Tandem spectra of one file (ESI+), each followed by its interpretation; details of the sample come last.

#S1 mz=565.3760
**++++ [above 70% of base peak]** 294.183 [C18H25NNaO+]
**+++ [30-70%]** 292.165 [C18H23NNaO+]
**++ [10-30%]** 86.096 [C5H12N+]; 89.014; 115.037; 127.017; 142.950; 206.080; 213.000; 225.079; 255.072; 270.193; 272.196; 273.210; 274.111; 293.174; 294.223 [C21H28N+]; 295.184; 317.215; 341.144; 420.011; 437.238
Which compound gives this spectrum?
Tentative composition C36H50N2NaO2+. This ion alone may not settle the call. RT 6.3 min.

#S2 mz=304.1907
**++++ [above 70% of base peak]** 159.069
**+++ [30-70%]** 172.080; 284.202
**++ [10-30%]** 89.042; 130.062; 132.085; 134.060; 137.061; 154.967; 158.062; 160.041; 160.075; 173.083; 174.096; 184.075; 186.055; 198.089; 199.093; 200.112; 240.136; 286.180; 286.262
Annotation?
Ion formula C18H26NO3+; adduct and structure open. Much of the strong signal is not assigned to this ion. RT 5.6 min.

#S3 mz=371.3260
**++++ [above 70% of base peak]** 268.264 [C17H34NO+ loss of C4H9NO2]
**++ [10-30%]** 109.101 [C8H13+]; 269.267
**+ [below 10%]** 76.105; 107.004; 125.098; 137.054; 162.072; 192.922; 193.193; 199.042; 211.208; 228.943; 250.906; 258.951; 260.159; 260.948; 263.126; 269.008; 324.361; 329.843; 351.979
Which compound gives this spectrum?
Tentative composition C21H43N2O3+. RT 6.0 min.

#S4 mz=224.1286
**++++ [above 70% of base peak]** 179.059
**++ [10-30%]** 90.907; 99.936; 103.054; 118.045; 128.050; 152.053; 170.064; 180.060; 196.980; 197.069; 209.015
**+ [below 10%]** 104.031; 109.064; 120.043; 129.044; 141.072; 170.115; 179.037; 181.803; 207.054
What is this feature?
Tentative composition C12H18NO3+. RT 6.4 min.

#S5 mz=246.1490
**++++ [above 70% of base peak]** 159.069; 186.092 [C12H12NO+ loss of C3H8O]
**+++ [30-70%]** 172.076 [C11H10NO+ loss of C4H10O]
**++ [10-30%]** 116.049 [C8H6N+ loss of C7H14O2]; 127.956; 130.066 [C9H8N+ loss of C6H12O2]; 131.068; 143.070; 158.059 [C10H8NO+ loss of C5H12O]; 160.072; 161.076; 173.087; 187.094; 189.074
**+ [below 10%]** 98.977; 119.037; 131.002; 131.048 [C9H7O+ loss of C6H13NO]; 144.079 [C10H10N+ loss of C5H10O2]; 162.057; 176.071 [C10H10NO2+ loss of C5H10]; 177.042
Identity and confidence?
Likely formula C15H19NO2 ([M+H]+, ion C15H20NO2+). RT 5.1 min.
Ranked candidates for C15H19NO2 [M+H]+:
- 10% 2-(4-ethoxybutyl)-1H-quinolin-4-one, CCOCCCCc1cc(=O)c2ccccc2[nH]1
- 90% not listed

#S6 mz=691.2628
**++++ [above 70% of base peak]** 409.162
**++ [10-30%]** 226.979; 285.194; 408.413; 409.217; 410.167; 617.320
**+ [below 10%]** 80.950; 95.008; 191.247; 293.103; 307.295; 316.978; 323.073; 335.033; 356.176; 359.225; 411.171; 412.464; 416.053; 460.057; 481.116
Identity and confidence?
Formula candidates: C38H40N2NaO9+ (79% of fragment height). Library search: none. RT 5.7 min.

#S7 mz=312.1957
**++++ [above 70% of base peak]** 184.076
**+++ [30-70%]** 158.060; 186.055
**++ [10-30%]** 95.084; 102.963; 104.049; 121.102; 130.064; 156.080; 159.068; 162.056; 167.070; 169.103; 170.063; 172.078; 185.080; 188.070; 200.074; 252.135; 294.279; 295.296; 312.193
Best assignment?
Formula candidates: C20H26NO2+ (54% of fragment height). If right, neutral C20H25NO2, [M+H]+. Under C20H26NO2+: assigned ions: 188.070 C11H10NO2+, 186.055 C11H8NO2+, 184.076 C12H10NO+, 158.060 C10H8NO+, 156.080 C11H10N+, 130.064 C9H8N+, 121.102 C9H13+, 104.049 C7H6N+. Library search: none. RT 6.4 min.

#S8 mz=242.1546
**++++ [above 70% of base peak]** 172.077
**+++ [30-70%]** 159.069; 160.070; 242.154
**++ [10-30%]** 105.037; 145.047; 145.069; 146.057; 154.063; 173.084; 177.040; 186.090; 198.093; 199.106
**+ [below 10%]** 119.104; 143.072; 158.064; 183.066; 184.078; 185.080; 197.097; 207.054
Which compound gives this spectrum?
Ion formula C16H20NO+; adduct and structure open. RT 5.0 min.

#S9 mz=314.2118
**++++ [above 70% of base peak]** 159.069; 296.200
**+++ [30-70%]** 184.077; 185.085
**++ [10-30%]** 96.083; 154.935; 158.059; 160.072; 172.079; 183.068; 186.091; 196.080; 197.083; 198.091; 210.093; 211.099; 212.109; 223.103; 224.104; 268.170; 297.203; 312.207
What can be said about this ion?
Neutral losses: H2O to 296.200, C2H6O to 268.170. Formula candidates: C20H28NO2+ (51% of fragment height). If right, neutral C20H27NO2, [M+H]+. Under C20H28NO2+: assigned ions: 296.200 C20H26NO+, 268.170 C18H22NO+, 212.109 C14H14NO+, 198.091 C13H12NO+, 184.077 C12H10NO+, 158.059 C10H8NO+. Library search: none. RT 5.7 min.

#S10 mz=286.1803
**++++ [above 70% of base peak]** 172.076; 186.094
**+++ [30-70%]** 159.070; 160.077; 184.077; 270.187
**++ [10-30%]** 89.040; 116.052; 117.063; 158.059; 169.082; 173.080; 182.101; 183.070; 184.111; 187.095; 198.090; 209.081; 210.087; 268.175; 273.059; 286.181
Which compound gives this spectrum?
No formula scored well. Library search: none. RT 5.0 min.

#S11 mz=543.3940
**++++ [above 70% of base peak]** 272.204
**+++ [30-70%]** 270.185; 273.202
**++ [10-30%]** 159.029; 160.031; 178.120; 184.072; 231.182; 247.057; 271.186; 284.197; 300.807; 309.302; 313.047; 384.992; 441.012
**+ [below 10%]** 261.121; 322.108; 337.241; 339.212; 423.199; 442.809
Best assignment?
Tentative composition C36H51N2O2+. A better scan would help confirm this. Much of the strong signal is not assigned to this ion. RT 6.4 min.

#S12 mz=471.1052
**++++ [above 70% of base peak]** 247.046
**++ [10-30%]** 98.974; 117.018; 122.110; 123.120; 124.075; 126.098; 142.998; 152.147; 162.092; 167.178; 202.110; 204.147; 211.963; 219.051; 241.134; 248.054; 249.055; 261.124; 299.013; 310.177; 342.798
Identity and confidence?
Tentative composition C26H16N4NaO4+. This ion alone may not settle the call. RT 4.8 min.

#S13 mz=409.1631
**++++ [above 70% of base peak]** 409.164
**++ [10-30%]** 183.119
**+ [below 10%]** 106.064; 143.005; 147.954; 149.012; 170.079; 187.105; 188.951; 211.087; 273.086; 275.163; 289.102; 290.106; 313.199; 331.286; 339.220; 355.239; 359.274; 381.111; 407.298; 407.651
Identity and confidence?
Tentative composition C22H26NaO6+. A better scan would help confirm this. RT 5.6 min.

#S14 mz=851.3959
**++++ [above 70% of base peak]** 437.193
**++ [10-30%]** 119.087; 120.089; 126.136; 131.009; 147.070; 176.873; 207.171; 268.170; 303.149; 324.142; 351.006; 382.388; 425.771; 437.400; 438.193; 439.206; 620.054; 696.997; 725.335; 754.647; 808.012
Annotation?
Tentative composition C48H60NaO12+. A better scan would help confirm this. RT 6.2 min.

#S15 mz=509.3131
**++++ [above 70% of base peak]** 266.151 [C16H21NNaO+]
**++ [10-30%]** 244.168 [C14H23NNaO+]; 267.157; 268.170 [C18H22NO+]
**+ [below 10%]** 95.086 [C7H11+]; 142.948; 159.074; 245.164; 263.210; 264.127; 264.188; 269.177; 284.165 [C18H22NO2+]; 285.167; 313.192; 318.242; 358.814; 380.858; 380.978; 394.209; 399.244; 409.000
Which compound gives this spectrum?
Tentative composition C32H42N2NaO2+. A better scan would help confirm this. RT 5.5 min.

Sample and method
Organism listed for the study: Homo sapiens
MS platform: maXis
Study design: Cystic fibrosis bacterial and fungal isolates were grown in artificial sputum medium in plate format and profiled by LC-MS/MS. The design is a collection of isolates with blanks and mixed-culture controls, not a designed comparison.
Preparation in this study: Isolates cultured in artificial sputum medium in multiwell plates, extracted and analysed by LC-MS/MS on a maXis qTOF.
Medium: artificial sputum medium
Material: culture
Study: CF Strains ASM Media
